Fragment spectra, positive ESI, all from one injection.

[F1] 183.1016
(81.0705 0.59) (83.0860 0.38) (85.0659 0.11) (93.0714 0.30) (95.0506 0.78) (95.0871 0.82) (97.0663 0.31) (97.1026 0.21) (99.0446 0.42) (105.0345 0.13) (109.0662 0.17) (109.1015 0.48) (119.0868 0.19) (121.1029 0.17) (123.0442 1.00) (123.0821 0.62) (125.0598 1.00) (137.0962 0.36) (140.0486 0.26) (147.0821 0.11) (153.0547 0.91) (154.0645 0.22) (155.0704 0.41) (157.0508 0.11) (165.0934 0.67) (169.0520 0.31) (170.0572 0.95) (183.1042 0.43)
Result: Best ion formula, uncertain: C10H15O3+. The call may need more than this one scan. RT = 0.2 min

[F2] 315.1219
(105.0337 0.18)(C7H5O+) (149.0596 1.00)(C9H9O2+) (150.0652 0.13)
Result: [M+H]+ of C18H18O5; probably Diethylene glycol dibenzoate, O=C(OCCOCCOC(=O)c1ccccc1)c1ccccc1 or a near isomer. RT = 0.2 min.
Candidates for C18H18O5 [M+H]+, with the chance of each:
  Diethylene glycol dibenzoate, O=C(OCCOCCOC(=O)c1ccccc1)c1ccccc1: 0.42
  other: 0.58

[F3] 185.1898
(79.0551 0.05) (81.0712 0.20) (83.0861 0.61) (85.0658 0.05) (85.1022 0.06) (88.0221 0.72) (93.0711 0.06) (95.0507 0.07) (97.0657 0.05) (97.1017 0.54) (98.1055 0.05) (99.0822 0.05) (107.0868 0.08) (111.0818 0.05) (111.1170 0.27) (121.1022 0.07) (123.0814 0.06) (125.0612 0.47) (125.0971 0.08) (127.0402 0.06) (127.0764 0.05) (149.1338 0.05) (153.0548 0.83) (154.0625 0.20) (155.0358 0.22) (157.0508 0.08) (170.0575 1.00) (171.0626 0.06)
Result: C12H25O+; most likely C12H24O as [M+H]+. No structure assigned. Much of the strong signal is not assigned to this ion. RT = 0.3 min

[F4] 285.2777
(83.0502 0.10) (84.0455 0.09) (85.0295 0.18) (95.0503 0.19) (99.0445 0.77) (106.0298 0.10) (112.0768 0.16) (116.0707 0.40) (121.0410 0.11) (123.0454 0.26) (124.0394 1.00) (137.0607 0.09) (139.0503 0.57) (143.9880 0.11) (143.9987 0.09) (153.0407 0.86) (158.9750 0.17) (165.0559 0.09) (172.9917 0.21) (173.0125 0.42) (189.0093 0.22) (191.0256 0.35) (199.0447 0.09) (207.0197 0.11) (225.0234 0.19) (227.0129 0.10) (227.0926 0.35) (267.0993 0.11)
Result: Not annotated. RT = 0.5 min

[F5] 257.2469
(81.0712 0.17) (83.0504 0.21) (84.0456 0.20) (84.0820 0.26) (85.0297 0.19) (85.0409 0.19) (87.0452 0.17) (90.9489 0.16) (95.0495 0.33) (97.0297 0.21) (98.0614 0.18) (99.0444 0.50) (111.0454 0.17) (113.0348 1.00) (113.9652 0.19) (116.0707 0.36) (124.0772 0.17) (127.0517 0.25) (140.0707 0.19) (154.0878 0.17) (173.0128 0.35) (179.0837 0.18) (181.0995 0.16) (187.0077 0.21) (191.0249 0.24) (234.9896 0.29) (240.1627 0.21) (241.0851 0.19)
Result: No annotation. RT = 0.5 min

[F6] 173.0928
(84.0813 0.11)(C5H10N+) (87.0446 0.03) (90.9037 0.04) (95.0506 0.05) (100.1125 0.04) (112.0760 1.00)(C6H10NO+) (113.0600 0.05)(C6H9O2+) (113.0792 0.08) (114.0915 0.10)(C6H12NO+) (128.1071 0.11) (130.0863 0.10)(C6H12NO2+) (131.1178 0.04) (131.9298 0.03) (138.0565 0.03) (149.9403 0.10) (151.9395 0.04)
Result: C7H13N2O3+; most likely C7H12N2O3 as [M+H]+. No structure assigned. RT = 0.5 min

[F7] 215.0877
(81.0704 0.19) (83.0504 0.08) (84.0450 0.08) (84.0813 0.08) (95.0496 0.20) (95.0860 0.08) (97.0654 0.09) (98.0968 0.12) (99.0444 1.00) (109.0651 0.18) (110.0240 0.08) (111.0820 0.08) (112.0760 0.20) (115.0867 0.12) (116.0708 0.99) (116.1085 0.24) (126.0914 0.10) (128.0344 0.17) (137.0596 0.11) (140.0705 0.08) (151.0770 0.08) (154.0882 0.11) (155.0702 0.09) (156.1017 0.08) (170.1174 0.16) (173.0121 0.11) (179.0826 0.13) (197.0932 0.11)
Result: Unassigned. RT = 0.5 min

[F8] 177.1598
(81.0707 0.05)(C6H9+) (88.0229 0.05) (91.0547 0.14)(C7H7+) (99.0445 0.12) (116.1072 1.00)(C6H14NO+) (117.1107 0.05) (119.0493 0.46) (121.0664 0.04) (128.9510 0.07) (130.1246 0.05) (132.0810 0.06) (132.1037 0.04) (133.0654 0.05) (136.0772 0.04) (137.0601 0.06) (145.0334 0.05) (146.9631 0.05) (147.0459 0.13) (149.0615 0.04) (150.1025 0.20) (151.0767 0.05) (151.0885 0.10) (153.0523 0.07) (159.0767 0.05) (160.0782 0.11) (161.0617 0.04) (173.0122 0.08) (177.1597 0.43)(precursor)
Result: C8H21N2O2+; most likely C8H20N2O2 as [M+H]+. No structure assigned. A better scan would help confirm this. RT = 0.5 min

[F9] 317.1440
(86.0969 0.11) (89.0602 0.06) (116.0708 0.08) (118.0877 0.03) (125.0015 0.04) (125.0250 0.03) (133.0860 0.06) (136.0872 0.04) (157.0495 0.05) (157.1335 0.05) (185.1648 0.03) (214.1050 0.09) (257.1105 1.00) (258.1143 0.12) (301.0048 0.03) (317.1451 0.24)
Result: Fragments with one fitting formula: 116.0708 C5H10NO2+, 89.0602 C4H9O2+, 86.0969 C5H12N+. RT = 0.6 min

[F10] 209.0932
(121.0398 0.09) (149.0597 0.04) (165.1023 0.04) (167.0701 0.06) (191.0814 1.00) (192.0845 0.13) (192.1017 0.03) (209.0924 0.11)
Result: Likely calcium adduct ion: CaC7H18N2ONa+. RT = 0.6 min

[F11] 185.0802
(81.0712 0.09) (83.0497 0.08)(C5H7O+) (85.0654 0.08)(C5H9O+) (93.0703 0.08)(C7H9+) (95.0506 0.24) (95.0860 0.07)(C7H11+) (97.0652 0.12)(C6H9O+) (99.0455 0.08) (102.0917 1.00) (103.0950 0.09) (109.0650 0.12)(C7H9O+) (111.0807 0.11)(C7H11O+) (113.0600 0.27)(C6H9O2+) (113.9640 0.15) (116.9723 0.07) (117.9814 0.11) (121.0649 0.09)(C8H9O+) (123.0821 0.08) (125.0598 0.16)(C7H9O2+) (139.0752 0.15)(C8H11O2+) (140.0705 0.16) (140.1087 0.09) (141.0546 0.68)(C7H9O3+) (153.0545 0.12)(C8H9O3+) (163.9401 0.08) (167.0724 0.09) (181.9534 0.08) (185.0826 0.14)(precursor)
Result: C9H13O4+; most likely C9H12O4 as [M+H]+. No structure assigned. A better scan would help confirm this. RT = 0.6 min

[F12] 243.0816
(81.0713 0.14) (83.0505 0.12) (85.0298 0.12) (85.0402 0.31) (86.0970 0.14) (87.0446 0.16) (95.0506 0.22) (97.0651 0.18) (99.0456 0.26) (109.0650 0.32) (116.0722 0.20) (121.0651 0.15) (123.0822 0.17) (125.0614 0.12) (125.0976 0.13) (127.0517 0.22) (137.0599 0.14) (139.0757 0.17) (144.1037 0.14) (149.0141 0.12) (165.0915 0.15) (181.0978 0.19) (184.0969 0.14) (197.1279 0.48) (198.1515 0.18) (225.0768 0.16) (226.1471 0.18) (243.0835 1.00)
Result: Fragments with one fitting formula: 121.0651 C8H9O+, 109.0650 C7H9O+, 97.0651 C6H9O+, 87.0446 C4H7O2+, 86.0970 C5H12N+, 85.0402 C3H5N2O+. Commonly read as 86.0970 (leucine or isoleucine immonium), though other structures fit. RT = 0.6 min

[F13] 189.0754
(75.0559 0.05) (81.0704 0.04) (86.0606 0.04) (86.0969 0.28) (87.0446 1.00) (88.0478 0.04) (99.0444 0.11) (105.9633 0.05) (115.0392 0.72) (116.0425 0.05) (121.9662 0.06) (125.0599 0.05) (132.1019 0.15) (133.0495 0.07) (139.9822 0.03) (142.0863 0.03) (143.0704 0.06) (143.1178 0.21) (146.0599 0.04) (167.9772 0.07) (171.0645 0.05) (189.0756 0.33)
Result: Fragments with one fitting formula: 143.0704 C7H11O3+, 125.0599 C7H9O2+, 115.0392 C5H7O3+, 99.0444 C5H7O2+, 87.0446 C4H7O2+. RT = 0.6 min

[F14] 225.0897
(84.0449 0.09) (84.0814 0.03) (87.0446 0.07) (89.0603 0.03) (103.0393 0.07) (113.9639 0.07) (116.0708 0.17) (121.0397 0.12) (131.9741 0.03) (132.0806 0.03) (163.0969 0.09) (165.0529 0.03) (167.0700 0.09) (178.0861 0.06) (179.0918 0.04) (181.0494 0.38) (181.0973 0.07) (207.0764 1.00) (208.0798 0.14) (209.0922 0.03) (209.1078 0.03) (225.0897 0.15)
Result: Fragments with one fitting formula: 163.0969 C7H15O4+, 116.0708 C5H10NO2+, 103.0393 C4H7O3+, 87.0446 C4H7O2+. RT = 0.6 min

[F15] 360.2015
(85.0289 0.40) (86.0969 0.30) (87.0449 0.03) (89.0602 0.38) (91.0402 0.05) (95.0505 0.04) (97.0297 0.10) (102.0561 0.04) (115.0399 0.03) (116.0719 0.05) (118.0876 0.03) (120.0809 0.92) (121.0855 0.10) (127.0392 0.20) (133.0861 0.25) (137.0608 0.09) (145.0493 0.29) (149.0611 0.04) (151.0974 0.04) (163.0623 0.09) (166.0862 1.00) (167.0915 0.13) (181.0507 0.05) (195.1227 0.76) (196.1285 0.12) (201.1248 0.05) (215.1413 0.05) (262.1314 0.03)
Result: Formula candidates: C17H30NO7+ 0.79. Assuming C17H30NO7+: assigned ions: 195.1227 C8H19O5+, 181.0507 C9H9O4+, 166.0862 C9H12NO2+, 145.0493 C6H9O4+, 137.0608 C8H9O2+, 127.0392 C6H7O3+, 89.0602 C4H9O2+, 85.0289 C4H5O2+. RT = 0.6 min

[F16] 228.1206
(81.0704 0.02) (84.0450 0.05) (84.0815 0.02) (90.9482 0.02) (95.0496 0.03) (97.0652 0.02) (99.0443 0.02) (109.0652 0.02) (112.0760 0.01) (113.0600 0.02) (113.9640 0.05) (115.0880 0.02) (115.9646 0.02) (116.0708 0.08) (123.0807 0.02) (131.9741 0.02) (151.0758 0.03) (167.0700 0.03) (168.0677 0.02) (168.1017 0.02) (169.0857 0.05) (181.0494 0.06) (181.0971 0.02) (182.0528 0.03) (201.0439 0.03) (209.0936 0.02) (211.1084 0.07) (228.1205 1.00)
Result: The ion is C9H19NNaO4+. This ion alone may not settle the call. RT = 0.6 min

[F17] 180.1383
(79.0548 0.09)(C6H7+) (85.0291 0.08) (88.0762 0.21)(C4H10NO+) (91.0547 1.00)(C7H7+) (92.0591 0.09) (93.0704 0.18)(C7H9+) (95.0496 0.19)(C6H7O+) (97.0652 0.08)(C6H9O+) (99.0445 0.25) (107.0495 0.08)(C7H7O+) (107.0858 0.17)(C8H11+) (109.0652 0.12)(C7H9O+) (111.0808 0.14)(C7H11O+) (111.9700 0.15) (112.9672 0.09) (121.0650 0.29)(C8H9O+) (123.0444 0.19) (135.0685 0.09) (135.0805 0.50)(C9H11O+) (136.0757 0.26)(C8H10NO+) (137.0602 0.10) (137.0837 0.16)(C8H11NO+•) (138.0660 0.21) (139.0756 0.26) (158.9762 0.08) (163.0774 0.30) (165.0548 0.08) (180.1383 0.97)(precursor)
Result: Best ion formula, uncertain: C11H18NO+. RT = 0.7 min

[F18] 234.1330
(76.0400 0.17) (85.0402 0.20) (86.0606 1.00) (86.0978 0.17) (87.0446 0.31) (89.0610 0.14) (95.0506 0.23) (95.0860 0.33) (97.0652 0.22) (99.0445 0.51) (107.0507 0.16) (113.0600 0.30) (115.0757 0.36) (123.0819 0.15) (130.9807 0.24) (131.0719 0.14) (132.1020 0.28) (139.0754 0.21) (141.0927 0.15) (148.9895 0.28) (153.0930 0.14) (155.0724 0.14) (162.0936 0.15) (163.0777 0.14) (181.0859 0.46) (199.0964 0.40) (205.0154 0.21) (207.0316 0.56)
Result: Best ion formula, uncertain: C10H20NO5+. RT = 0.7 min

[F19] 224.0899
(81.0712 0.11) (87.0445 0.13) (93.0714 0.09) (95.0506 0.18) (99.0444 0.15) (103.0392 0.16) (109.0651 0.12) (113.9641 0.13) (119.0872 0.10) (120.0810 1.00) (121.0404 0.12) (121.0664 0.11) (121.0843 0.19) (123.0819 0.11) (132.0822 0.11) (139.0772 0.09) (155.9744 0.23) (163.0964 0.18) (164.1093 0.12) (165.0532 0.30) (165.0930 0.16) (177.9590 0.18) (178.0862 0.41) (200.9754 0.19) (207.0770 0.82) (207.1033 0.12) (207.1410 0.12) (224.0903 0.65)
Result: Best ion formula, uncertain: C9H15NNaO4+. This ion alone may not settle the call. RT = 0.7 min

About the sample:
Source given for the study: environmental samples
Instrument: Q Exactive
Study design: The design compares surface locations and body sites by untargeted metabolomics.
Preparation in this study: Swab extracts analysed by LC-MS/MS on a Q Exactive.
This injection: area: passenger; material: car surface swab
Study: MS Human habitat Group 3
Repository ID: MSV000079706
